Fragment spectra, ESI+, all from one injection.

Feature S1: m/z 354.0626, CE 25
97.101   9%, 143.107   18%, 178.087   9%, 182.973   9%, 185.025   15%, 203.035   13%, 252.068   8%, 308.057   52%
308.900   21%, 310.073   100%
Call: Losses from the precursor: CO2 to 310.073, CH2O2 to 308.057. Fragments with one fitting formula: 143.107 C8H15O2+, 97.101 C7H13+. No confident formula. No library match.

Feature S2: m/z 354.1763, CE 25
97.101   44% (C7H13+), 125.096   10% (C8H13O+), 143.107   100% (C8H15O2+), 178.086   16% (C10H12NO2+ (loss of C4H16O7)), 231.080   16%, 246.008   10%, 275.081   8%, 290.889   13%
291.149   15%, 308.899   35%
Call: Ion C14H28NO9+, likely [M+NH4]+ of C14H24O9; structure open. A better scan would help confirm this. (p = 0.92).

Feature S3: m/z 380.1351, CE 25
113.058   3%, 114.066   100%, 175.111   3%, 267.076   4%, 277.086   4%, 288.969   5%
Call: Tentative composition C18H22NO8+. This ion alone may not settle the call. Some main peaks are unassigned, so the spectrum may be mixed.

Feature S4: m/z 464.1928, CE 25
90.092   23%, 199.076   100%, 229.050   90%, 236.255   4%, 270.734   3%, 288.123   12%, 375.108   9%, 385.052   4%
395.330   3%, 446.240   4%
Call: Fragments with one fitting formula: 90.092 C4H12NO+. Formula candidates: C23H30NO9+ (73% of fragment height). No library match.

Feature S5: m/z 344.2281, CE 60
56.965   13%, 79.054   12% (C6H7+), 85.029   100% (C4H5O2+), 89.060   40% (C4H9O2+), 90.948   17%, 91.054   10% (C7H7+), 93.070   11% (C7H9+), 95.086   24% (C7H11+)
116.963   12%, 132.958   9%
Call: Tentatively heptaethylene glycol, OCCOCCOCCOCCOCCOCCOCCO (C14H30O8, [M+NH4]+). A better scan would help confirm this. (p = 0.59).
Candidates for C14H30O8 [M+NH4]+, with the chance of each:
- heptaethylene glycol, OCCOCCOCCOCCOCCOCCOCCO (59%)
- none of these (41%)

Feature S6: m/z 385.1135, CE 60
81.034   22% (C5H5O+), 85.029   5% (C4H5O2+), 95.013   4% (C5H3O2+), 95.049   100% (C6H7O+), 103.039   4% (C4H7O3+), 111.055   4%, 153.102   12%
Call: Tentative composition C17H21O10+. (p = 0.81).

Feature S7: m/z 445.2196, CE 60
56.965   10%, 84.960   8%, 147.055   10% (C8H7N2O+), 155.057   100% (C5H7N4O2+), 186.128   18% (C13H16N+), 204.102   22% (C12H14NO2+), 214.061   15% (C11H8N3O2+), 217.110   18% (C13H15NO2+•)
246.149   19% (C15H20NO2+ (loss of C6H9N5O3)), 280.144   9% (C17H18N3O+ (loss of C4H11N3O4))
Call: Ion C21H29N6O5+, likely [M+H]+ of C21H28N6O5; structure open. A better scan would help confirm this. (p = 0.79).

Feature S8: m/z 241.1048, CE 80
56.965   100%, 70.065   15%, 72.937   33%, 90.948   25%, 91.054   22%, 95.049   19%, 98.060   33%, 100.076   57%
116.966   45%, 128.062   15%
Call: Fragments with one fitting formula: 100.076 C5H10NO+, 98.060 C5H8NO+, 91.054 C7H7+, 70.065 C4H8N+. Often a marker: 91.054 (benzyl or tropylium), 70.065 (proline immonium); isomers are possible. No confident formula. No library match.

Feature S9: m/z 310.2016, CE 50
56.965   13%, 60.081   9% (C3H10N+), 72.044   20% (C3H6NO+), 79.054   16% (C6H7+), 85.029   100% (C4H5O2+), 91.054   9% (C7H7+), 93.070   9% (C7H9+), 105.034   9% (C7H5O+)
107.085   13% (C8H11+), 197.012   9%
Call: Composition C17H28NO4+; not identified further. Class: Fatty Acyls. (p = 1.00).

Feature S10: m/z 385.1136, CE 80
56.965   5%, 67.054   6% (C5H7+), 81.034   12% (C5H5O+), 91.054   3%, 95.049   100% (C6H7O+)
Call: Tentative composition C17H21O10+. (p = 0.81).

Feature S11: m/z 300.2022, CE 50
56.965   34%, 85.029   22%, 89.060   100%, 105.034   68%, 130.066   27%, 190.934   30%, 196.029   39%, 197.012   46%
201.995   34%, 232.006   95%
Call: Composition C12H30NO7+; not identified further. A better scan would help confirm this. Some main peaks are unassigned, so the spectrum may be mixed.

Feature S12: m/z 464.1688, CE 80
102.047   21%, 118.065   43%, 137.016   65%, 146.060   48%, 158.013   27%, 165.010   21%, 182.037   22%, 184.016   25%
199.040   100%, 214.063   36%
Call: Formula candidates: C19H31NO10P+ (97% of fragment height). Under C19H31NO10P+: peaks explained: 214.063 C9H13NO3P+, 199.040 C12H7O3+, 184.016 C7H7NO3P+, 146.060 C9H8NO+, 118.065 C8H8N+. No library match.

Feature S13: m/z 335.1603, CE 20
85.029   5% (C4H5O2+), 149.023   6% (C8H5O3+ (loss of C9H18N2O2)), 190.123   12% (C12H16NO+ (loss of C5H7NO4)), 192.065   8% (C10H10NO3+ (loss of C7H13NO2)), 209.044   4% (C10H9O5+ (loss of C7H14N2)), 265.926   4%, 276.086   20% (C14H14NO5+ (loss of C3H9N)), 289.038   5%
307.049   4%, 335.160   100% (C17H23N2O5+ precursor)
Call: Tentative composition C17H23N2O5+. (p = 0.54).

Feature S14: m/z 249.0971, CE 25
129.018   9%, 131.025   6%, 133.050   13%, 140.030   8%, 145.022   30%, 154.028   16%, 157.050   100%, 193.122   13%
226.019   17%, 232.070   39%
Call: Tentative composition C10H17O7+.

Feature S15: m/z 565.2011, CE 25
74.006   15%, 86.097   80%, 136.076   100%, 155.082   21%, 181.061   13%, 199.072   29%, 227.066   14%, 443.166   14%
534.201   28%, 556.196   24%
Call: Fragments with one fitting formula: 155.082 C7H11N2O2+, 136.076 C8H10NO+, 86.097 C5H12N+. Often a marker: 136.076 (tyrosine immonium), 86.097 (leucine or isoleucine immonium); isomers are possible. No confident formula. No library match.

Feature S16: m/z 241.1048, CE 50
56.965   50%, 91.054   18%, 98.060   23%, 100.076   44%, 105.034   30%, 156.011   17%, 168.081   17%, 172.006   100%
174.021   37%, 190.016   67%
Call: Fragments with one fitting formula: 100.076 C5H10NO+, 98.060 C5H8NO+, 91.054 C7H7+. Often a marker: 91.054 (benzyl or tropylium); isomers are possible. No confident formula. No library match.

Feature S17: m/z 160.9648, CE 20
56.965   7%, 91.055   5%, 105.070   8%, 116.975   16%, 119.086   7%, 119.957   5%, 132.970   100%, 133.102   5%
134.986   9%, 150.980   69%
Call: Likely inorganic or metal-containing ion. (p = 0.80).

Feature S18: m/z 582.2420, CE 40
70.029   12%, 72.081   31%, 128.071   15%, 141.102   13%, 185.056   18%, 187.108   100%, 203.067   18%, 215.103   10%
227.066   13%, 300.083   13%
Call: Fragments with one fitting formula: 141.102 C7H13N2O+, 128.071 C6H10NO2+, 72.081 C4H10N+, 70.029 C3H4NO+. Formula candidates: C25H36N5O11+ (100% of fragment height). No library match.

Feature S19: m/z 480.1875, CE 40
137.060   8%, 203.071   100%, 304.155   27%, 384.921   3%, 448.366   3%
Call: Losses from the precursor: C6H8O6 to 304.155. Formula candidates: C23H30NO10+ (59% of fragment height). The first would be C23H26O10 as [M+NH4]+. Under C23H30NO10+: fragment formulas: 304.155 C17H22NO4+, 203.071 C12H11O3+, 137.060 C8H9O2+. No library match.

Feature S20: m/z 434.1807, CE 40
123.044   11% (C7H7O2+), 124.047   6%, 163.039   6% (C9H7O3+), 164.042   4%, 183.081   100% (C13H11O+), 257.081   4%, 258.085   10%, 359.112   4%
Call: Tentative composition C22H28NO8+. (p = 0.68).

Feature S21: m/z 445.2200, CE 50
155.057   100% (C5H7N4O2+), 186.128   10% (C13H16N+), 204.102   22% (C12H14NO2+), 214.123   10% (C14H16NO+), 217.110   9%, 241.134   8% (C15H17N2O+), 246.149   32% (C15H20NO2+ (loss of C6H9N5O3)), 269.129   9% (C16H17N2O2+ (loss of C5H12N4O3))
274.144   15% (C16H20NO3+ (loss of C5H9N5O2)), 308.139   15% (C18H18N3O2+ (loss of C3H11N3O3))
Call: Ion C21H29N6O5+, likely [M+H]+ of C21H28N6O5; structure open. A better scan would help confirm this. (p = 0.79).

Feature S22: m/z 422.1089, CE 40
85.029   6% (C4H5O2+), 113.023   3%, 141.018   5% (C6H5O4+), 185.060   7% (C12H9O2+), 228.102   6% (C14H14NO2+ (loss of C5H6O8)), 229.050   100% (C13H9O4+ (loss of C6H11NO6))
Call: Tentatively O=C(O)C1OC(Oc2ccc3c(c2)oc(=O)c2ccc(O)cc23)C(O)C(O)C1O or a related isomer (C19H16O10, [M+NH4]+). (p = 0.51).
Candidates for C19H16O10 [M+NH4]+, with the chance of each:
- urolithin A 8-O-glucuronide, O=C(O)C1OC(Oc2ccc3c(c2)c(=O)oc2cc(O)ccc23)C(O)C(O)C1O (10%)
- O=C(O)C1OC(Oc2ccc3c(c2)oc(=O)c2cc(O)ccc23)C(O)C(O)C1O (4%)
- O=C(O)C1OC(Oc2ccc3c(c2)oc(=O)c2ccc(O)cc23)C(O)C(O)C1O (4%)
- none of these (82%)

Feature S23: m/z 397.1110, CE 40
70.065   8%, 120.081   9%, 146.974   10%, 175.112   15% (C12H15O+), 176.107   13%, 221.026   8%, 221.079   100% (C10H14NaO4+ (loss of C6H8O6)), 221.117   9% (C13H17O3+ (loss of C3H5NaO7))
221.128   12%, 284.295   9%
Call: Tentative composition C16H22NaO10+. (p = 0.59).

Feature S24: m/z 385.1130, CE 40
81.034   13% (C5H5O+), 87.044   3%, 89.060   6% (C4H9O2+), 95.049   100% (C6H7O+), 103.039   9% (C4H7O3+), 153.103   5%, 209.081   4%, 209.165   11%
Call: Tentative composition C17H21O10+. (p = 0.81).

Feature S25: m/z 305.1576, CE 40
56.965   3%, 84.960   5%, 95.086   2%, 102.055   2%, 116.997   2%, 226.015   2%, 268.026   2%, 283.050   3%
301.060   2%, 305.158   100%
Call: Fragments with one fitting formula: 102.055 C4H8NO2+, 95.086 C7H11+. No confident formula. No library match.

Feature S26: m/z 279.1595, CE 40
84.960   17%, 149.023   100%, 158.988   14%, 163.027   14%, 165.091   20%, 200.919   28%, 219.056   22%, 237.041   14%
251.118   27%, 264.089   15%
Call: Ion C16H23O4+, likely [M+H]+ of C16H22O4; structure open.

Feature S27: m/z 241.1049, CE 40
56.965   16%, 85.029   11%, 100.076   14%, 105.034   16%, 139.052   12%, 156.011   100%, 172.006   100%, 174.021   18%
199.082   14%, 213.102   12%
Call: Fragments with one fitting formula: 100.076 C5H10NO+, 85.029 C4H5O2+. No confident formula. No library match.

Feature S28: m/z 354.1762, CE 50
55.054   64% (C4H7+), 56.965   9%, 69.070   11% (C5H9+), 85.028   12% (C4H5O2+), 97.101   100% (C7H13+), 125.096   9% (C8H13O+), 132.081   10%, 137.060   9% (C8H9O2+)
200.894   13%, 218.905   15%
Call: Ion C14H28NO9+, likely [M+NH4]+ of C14H24O9; structure open. A better scan would help confirm this. (p = 0.92).

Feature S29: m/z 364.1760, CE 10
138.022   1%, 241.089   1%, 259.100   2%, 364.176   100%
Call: Composition C19H26NO6+; not identified further. A better scan would help confirm this.

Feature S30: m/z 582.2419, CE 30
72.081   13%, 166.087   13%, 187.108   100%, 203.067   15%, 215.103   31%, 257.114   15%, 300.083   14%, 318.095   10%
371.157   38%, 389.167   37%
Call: Fragments with one fitting formula: 166.087 C9H12NO2+, 72.081 C4H10N+. No confident formula. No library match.

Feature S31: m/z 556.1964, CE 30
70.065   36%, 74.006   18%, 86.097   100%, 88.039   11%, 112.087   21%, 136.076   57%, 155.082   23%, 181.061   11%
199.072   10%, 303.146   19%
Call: Fragments with one fitting formula: 155.082 C7H11N2O2+, 136.076 C8H10NO+, 112.087 C5H10N3+, 88.039 C3H6NO2+, 86.097 C5H12N+, 70.065 C4H8N+. Often a marker: 136.076 (tyrosine immonium), 86.097 (leucine or isoleucine immonium), 70.065 (proline immonium); isomers are possible. No confident formula. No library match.

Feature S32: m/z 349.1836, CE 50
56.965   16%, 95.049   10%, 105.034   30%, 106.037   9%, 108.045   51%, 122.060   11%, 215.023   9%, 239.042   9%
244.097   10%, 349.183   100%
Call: Fragments with one fitting formula: 122.060 C7H8NO+, 108.045 C6H6NO+, 95.049 C6H7O+. No confident formula. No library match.

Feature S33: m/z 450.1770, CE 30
273.168   8%, 274.108   10%, 274.144   100% (C16H20NO3+ (loss of C5H5N4NaO2)), 274.168   11% (C16H22N2O2+•), 293.034   4%, 450.176   18% (C21H25N5NaO5+ precursor)
Call: Tentative composition C21H25N5NaO5+. This ion alone may not settle the call. (p = 0.72).

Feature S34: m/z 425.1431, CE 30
134.097   4%, 141.018   3%, 162.092   6%, 177.055   3%, 178.224   4%, 249.077   9%, 249.110   100% (C12H18NaO4+ (loss of C6H8O6)), 249.147   4% (C13H22NaO3+ (loss of C5H4O7))
425.143   11% (C18H26NaO10+ precursor)
Call: Tentative composition C18H26NaO10+. (p = 0.86).

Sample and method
Species named by the depositors: Homo sapiens
Title: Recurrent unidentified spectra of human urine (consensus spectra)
